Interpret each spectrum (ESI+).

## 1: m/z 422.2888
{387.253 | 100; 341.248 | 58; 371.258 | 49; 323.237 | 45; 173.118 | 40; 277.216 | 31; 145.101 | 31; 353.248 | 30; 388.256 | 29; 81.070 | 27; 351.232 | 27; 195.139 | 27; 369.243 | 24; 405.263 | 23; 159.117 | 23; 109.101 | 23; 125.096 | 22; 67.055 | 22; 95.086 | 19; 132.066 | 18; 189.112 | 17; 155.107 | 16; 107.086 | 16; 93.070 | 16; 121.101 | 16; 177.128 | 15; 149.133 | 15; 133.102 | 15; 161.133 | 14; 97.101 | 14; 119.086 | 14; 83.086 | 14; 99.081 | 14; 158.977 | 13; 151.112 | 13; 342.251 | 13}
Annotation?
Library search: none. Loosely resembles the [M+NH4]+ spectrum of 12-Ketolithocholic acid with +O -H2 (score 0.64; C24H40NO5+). Formula: undetermined. Precursor loses NH3 to 405.263, H2O + NH3 to 387.253. Low-mass fragments fit 173.118 C9H17O3+, 161.133 C12H17+, 159.117 C12H15+, 155.107 C9H15O2+, 151.112 C10H15O+, 149.133 C11H17+, 145.101 C11H13+, 133.102 C10H13+, 132.066 C5H10NO3+, 125.096 C8H13O+, 121.101 C9H13+, 119.086 C9H11+, 109.101 C8H13+, 107.086 C8H11+, 99.081 C6H11O+, 97.101 C7H13+, 95.086 C7H11+, 93.070 C7H9+, 83.086 C6H11+, 81.070 C6H9+, 67.055 C5H7+. RT 224 s.

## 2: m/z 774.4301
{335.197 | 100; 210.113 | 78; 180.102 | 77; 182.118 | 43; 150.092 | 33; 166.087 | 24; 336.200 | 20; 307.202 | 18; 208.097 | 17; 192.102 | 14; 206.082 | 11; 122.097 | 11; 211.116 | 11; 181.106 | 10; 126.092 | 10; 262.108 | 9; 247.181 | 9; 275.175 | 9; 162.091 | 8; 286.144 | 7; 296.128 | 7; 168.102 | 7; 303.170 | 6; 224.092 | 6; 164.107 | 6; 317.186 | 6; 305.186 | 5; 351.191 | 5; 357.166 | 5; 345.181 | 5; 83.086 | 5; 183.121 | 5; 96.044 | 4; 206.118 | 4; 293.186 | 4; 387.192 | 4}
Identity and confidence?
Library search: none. Formula: undetermined. Low-mass fragments fit 168.102 C9H14NO2+, 166.087 C9H12NO2+, 164.107 C10H14NO+, 150.092 C9H12NO+, 126.092 C7H12NO+, 122.097 C8H12N+. RT 224 s.

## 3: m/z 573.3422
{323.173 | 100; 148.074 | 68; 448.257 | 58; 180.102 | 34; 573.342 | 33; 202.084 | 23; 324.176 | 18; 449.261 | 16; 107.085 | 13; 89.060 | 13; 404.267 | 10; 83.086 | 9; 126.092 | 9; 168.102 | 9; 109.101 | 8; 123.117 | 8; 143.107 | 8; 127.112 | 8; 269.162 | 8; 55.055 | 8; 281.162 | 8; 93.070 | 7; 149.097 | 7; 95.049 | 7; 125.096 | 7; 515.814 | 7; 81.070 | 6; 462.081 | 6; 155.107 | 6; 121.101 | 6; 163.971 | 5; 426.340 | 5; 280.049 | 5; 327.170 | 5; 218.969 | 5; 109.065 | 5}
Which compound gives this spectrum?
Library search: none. Formula: undetermined. Low-mass fragments fit 155.107 C9H15O2+, 149.097 C10H13O+, 143.107 C8H15O2+, 127.112 C8H15O+, 126.092 C7H12NO+, 125.096 C8H13O+, 123.117 C9H15+, 121.101 C9H13+, 109.101 C8H13+, 109.065 C7H9O+, 107.085 C8H11+, 95.049 C6H7O+, 93.070 C7H9+, 89.060 C4H9O2+, 83.086 C6H11+, 81.070 C6H9+, 55.055 C4H7+. RT 225 s.

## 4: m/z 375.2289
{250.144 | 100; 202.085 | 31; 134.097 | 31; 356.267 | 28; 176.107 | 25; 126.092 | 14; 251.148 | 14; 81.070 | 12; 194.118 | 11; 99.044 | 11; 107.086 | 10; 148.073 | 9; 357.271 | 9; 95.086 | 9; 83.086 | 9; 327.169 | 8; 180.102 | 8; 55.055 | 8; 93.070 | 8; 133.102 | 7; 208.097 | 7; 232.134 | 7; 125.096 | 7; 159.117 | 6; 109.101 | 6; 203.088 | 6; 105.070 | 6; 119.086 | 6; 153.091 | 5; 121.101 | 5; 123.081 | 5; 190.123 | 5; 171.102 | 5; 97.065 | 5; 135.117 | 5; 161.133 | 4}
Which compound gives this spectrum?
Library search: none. Formula: undetermined. Low-mass fragments fit 159.117 C12H15+, 153.091 C9H13O2+, 134.097 C9H12N+, 133.102 C10H13+, 126.092 C7H12NO+, 125.096 C8H13O+, 123.081 C8H11O+, 121.101 C9H13+, 119.086 C9H11+, 109.101 C8H13+, 107.086 C8H11+, 105.070 C8H9+, 99.044 C5H7O2+, 95.086 C7H11+, 93.070 C7H9+, 83.086 C6H11+, 81.070 C6H9+, 55.055 C4H7+. RT 229 s.

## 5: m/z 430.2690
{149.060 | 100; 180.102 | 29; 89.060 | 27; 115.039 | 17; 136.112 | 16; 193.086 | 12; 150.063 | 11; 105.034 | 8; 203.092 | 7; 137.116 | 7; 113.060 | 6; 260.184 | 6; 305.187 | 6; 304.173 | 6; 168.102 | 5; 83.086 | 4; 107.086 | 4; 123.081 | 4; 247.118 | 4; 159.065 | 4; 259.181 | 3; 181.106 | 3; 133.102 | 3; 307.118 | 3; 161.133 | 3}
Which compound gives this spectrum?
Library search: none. Formula: undetermined. Low-mass fragments fit 168.102 C9H14NO2+, 136.112 C9H14N+, 115.039 C5H7O3+, 113.060 C6H9O2+, 89.060 C4H9O2+. RT 239 s.

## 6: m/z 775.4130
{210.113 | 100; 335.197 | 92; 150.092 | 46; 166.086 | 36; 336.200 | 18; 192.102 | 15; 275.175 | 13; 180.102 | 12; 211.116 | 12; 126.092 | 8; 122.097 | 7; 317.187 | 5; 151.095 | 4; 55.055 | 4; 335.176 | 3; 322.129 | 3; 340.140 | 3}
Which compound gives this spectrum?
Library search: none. Formula: undetermined. Low-mass fragments fit 166.086 C9H12NO2+, 150.092 C9H12NO+, 126.092 C7H12NO+, 122.097 C8H12N+. RT 239 s.

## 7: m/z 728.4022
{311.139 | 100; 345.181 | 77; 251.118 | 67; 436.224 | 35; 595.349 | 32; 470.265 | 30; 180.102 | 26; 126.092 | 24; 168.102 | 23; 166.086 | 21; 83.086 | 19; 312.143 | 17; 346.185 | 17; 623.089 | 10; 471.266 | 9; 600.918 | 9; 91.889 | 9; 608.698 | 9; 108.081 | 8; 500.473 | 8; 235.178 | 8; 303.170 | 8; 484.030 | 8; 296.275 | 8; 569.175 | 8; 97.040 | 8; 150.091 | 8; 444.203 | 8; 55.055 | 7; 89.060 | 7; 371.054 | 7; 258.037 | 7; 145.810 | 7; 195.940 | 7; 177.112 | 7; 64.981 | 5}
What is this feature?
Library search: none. Formula: undetermined. Low-mass fragments fit 168.102 C9H14NO2+, 150.091 C9H12NO+, 126.092 C7H12NO+, 108.081 C7H10N+, 97.040 C4H5N2O+, 89.060 C4H9O2+, 83.086 C6H11+, 55.055 C4H7+. RT 253 s.

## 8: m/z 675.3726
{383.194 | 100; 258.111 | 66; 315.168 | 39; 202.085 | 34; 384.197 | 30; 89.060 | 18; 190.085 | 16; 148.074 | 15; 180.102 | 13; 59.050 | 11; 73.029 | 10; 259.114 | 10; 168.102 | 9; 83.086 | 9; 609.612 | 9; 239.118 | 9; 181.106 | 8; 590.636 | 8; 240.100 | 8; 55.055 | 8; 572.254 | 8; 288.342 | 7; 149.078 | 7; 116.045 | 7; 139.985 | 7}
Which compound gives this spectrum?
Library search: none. Formula: undetermined. Low-mass fragments fit 89.060 C4H9O2+, 83.086 C6H11+, 73.029 C3H5O2+, 59.050 C3H7O+, 55.055 C4H7+. RT 254 s.
